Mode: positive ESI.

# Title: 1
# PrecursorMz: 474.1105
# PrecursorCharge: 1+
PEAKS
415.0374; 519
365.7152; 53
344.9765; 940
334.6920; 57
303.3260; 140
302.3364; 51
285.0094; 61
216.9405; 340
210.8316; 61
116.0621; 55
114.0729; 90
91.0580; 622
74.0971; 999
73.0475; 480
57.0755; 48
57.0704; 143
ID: Precursor loses C3H9N to 415.0374. By mass alone: 74.0971 C4H12N+, 57.0704 C4H9+. RT 9.2 min.

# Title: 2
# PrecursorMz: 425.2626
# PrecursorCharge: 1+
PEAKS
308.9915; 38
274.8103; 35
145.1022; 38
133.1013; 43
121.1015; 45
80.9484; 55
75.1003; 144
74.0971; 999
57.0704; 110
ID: By mass alone: 74.0971 C4H12N+, 57.0704 C4H9+. RT 9.5 min.

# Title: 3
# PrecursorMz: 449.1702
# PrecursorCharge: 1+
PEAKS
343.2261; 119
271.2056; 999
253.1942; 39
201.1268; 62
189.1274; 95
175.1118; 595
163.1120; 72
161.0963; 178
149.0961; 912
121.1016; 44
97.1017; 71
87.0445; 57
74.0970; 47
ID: By mass alone: 163.1120 C11H15O+, 149.0961 C10H13O+, 97.1017 C7H13+, 87.0445 C4H7O2+. RT 9.8 min.

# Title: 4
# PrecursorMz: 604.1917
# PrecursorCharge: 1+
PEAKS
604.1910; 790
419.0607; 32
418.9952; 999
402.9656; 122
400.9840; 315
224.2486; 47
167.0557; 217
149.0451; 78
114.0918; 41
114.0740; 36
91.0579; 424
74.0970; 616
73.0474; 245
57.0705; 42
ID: By mass alone: 149.0451 C5H9O5+, 74.0970 C4H12N+. RT 9.8 min.

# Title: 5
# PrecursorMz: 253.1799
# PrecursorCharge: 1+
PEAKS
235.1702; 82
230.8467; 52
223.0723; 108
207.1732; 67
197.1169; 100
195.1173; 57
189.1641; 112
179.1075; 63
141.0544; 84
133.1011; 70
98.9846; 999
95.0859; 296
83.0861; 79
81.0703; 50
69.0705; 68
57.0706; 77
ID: Ion C15H25O3+, likely [M+H]+ of C15H24O3; structure open. Much of the strong signal is not assigned to this ion. RT 8.9 min.

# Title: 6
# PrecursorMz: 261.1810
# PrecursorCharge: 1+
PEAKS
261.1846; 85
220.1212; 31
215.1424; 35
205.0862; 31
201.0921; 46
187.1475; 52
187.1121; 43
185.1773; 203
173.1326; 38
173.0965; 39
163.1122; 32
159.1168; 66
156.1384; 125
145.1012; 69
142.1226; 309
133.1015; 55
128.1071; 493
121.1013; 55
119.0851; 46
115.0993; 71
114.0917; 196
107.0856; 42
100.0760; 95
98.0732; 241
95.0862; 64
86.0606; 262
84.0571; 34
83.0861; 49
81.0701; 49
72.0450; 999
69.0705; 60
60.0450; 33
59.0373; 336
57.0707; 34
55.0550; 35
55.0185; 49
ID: Ion C12H25N2O4+, likely [M+H]+ of C12H24N2O4; structure open. RT 9.2 min.
Assigned peaks: 261.1846 C12H25N2O4+ precursor; 156.1384 C9H18NO+ (C3H7NO3 lost); 145.1012 C11H13+ (CH12N2O4 lost); 142.1226 C8H16NO+ (C4H9NO3 lost); 133.1015 C10H13+ (C2H12N2O4 lost); 128.1071 C7H14NO+ (C5H11NO3 lost); 121.1013 C9H13+ (C3H12N2O4 lost); 119.0851 C9H11+ (C3H14N2O4 lost); 114.0917 C6H12NO+ (C6H13NO3 lost); 107.0856 C8H11+ (C4H14N2O4 lost); 100.0760 C5H10NO+ (C7H15NO3 lost); 95.0862 C7H11+ (C5H14N2O4 lost); 86.0606 C4H8NO+ (C8H17NO3 lost); 83.0861 C6H11+ (C6H14N2O4 lost); 81.0701 C6H9+ (C6H16N2O4 lost); 72.0450 C3H6NO+ (C9H19NO3 lost); 69.0705 C5H9+ (C7H16N2O4 lost); 55.0185 C3H3O+

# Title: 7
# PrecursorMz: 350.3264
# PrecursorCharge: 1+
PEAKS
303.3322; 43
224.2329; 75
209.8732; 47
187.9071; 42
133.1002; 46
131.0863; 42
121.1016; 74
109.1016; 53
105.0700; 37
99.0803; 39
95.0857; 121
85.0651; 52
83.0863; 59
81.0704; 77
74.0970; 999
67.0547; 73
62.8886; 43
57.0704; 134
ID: By mass alone: 121.1016 C9H13+, 109.1016 C8H13+, 95.0857 C7H11+, 85.0651 C5H9O+, 81.0704 C6H9+, 74.0970 C4H12N+, 67.0547 C5H7+, 57.0704 C4H9+. RT 9.6 min.

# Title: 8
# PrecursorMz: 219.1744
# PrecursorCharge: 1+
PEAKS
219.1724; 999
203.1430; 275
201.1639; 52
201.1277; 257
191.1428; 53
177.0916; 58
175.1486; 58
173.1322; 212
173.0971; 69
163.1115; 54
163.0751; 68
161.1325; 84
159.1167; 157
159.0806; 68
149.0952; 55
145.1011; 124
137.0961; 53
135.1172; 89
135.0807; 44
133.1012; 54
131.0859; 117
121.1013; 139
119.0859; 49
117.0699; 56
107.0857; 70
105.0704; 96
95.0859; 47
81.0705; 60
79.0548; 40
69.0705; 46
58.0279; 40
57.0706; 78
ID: Precursor loses H2O to 201.1639, C2H4 to 191.1428, C2H6O to 173.1322, C4H8 to 163.1115. By mass alone: 161.1325 C12H17+, 145.1011 C11H13+, 137.0961 C9H13O+, 135.1172 C10H15+, 135.0807 C9H11O+, 133.1012 C10H13+, 131.0859 C10H11+, 121.1013 C9H13+, 119.0859 C9H11+, 117.0699 C9H9+, 107.0857 C8H11+, 105.0704 C8H9+, 95.0859 C7H11+, 81.0705 C6H9+, 79.0548 C6H7+, 69.0705 C5H9+. RT 9.5 min.

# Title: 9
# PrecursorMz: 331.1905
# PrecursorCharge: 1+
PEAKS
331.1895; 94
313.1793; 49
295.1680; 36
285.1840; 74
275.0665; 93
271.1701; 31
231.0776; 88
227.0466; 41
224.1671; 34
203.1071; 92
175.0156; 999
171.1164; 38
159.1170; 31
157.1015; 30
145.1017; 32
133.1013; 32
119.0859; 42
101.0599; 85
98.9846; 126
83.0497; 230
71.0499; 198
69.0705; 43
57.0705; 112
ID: Best ion formula, uncertain: C20H27O4+. Much of the strong signal is not assigned to this ion. RT 9.1 min.

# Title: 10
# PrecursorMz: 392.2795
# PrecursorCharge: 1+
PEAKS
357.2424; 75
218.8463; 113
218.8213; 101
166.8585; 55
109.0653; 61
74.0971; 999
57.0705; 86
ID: Ion C23H38NO4+, likely [M+H]+ of C23H37NO4; structure open. RT 8.9 min.
Possible structures for C23H37NO4 [M+H]+ (probability): methyl 4-[11-(butylamino)-11-oxoundecoxy]benzoate, CCCCNC(=O)CCCCCCCCCCOc1ccc(C(=O)OC)cc1: 0.20; CCN(CC)C(=O)C1CCC2C3CCC(=O)C(C)(CCC(=O)O)C3CCC12C: 0.03; none of these: 0.77
Assigned peaks: 357.2424 C23H33O3+ (H2O + NH3 lost); 109.0653 C7H9O+; 74.0971 C4H12N+; 57.0705 C4H9+

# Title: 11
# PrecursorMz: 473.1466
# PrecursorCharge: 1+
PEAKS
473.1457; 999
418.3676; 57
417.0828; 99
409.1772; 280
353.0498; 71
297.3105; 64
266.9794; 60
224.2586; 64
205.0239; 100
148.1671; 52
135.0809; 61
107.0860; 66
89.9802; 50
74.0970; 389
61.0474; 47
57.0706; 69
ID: By mass alone: 135.0809 C9H11O+, 107.0860 C8H11+, 74.0970 C4H12N+. RT 9.6 min.

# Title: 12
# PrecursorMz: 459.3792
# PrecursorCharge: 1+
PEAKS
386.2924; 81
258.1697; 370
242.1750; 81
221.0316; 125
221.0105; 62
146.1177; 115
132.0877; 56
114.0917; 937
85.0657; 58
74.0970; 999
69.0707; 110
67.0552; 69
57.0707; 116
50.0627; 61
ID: Best ion formula, uncertain: C25H51N2O5+. This ion alone may not settle the call. RT 9.6 min.
Assigned peaks: 258.1697 C13H24NO4+; 242.1750 C13H24NO3+; 146.1177 C7H16NO2+; 114.0917 C6H12NO+; 85.0657 C5H9O+; 74.0970 C4H12N+; 69.0707 C5H9+; 67.0552 C5H7+; 57.0707 C4H9+

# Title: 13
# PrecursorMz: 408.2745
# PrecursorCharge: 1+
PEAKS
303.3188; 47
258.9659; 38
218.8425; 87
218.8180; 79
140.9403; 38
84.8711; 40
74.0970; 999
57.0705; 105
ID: Best ion formula, uncertain: C23H38NO5+. A better scan would help confirm this. RT 9.5 min.
Assigned peaks: 74.0970 C4H12N+; 57.0705 C4H9+

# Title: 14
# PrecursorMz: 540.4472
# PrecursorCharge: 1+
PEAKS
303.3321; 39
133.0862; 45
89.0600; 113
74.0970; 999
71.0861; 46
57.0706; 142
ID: Best ion formula, uncertain: C28H62NO8+. The call may need more than this one scan. RT 9.9 min.
Assigned peaks: 71.0861 C5H11+; 57.0706 C4H9+

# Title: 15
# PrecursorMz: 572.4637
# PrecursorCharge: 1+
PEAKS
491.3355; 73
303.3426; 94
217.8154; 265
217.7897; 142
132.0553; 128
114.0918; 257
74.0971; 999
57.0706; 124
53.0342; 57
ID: By mass alone: 114.0918 C6H12NO+, 74.0971 C4H12N+. RT 9.3 min.

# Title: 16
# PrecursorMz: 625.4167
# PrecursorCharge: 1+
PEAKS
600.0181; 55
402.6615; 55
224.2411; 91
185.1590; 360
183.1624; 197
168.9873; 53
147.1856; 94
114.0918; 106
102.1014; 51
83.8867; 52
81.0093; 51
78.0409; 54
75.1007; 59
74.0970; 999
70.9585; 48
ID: By mass alone: 114.0918 C6H12NO+, 74.0970 C4H12N+. RT 8.9 min.

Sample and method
Source given for the study: environmental samples
Acquired on: Q Exactive HF
Preparation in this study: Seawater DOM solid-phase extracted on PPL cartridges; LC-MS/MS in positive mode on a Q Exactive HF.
Method: LC-MS/MS positive mode, Q Exactive HF
Extract: PPL solid-phase extraction
Setting: incubation experiment E1
Material: seawater dissolved organic matter
Data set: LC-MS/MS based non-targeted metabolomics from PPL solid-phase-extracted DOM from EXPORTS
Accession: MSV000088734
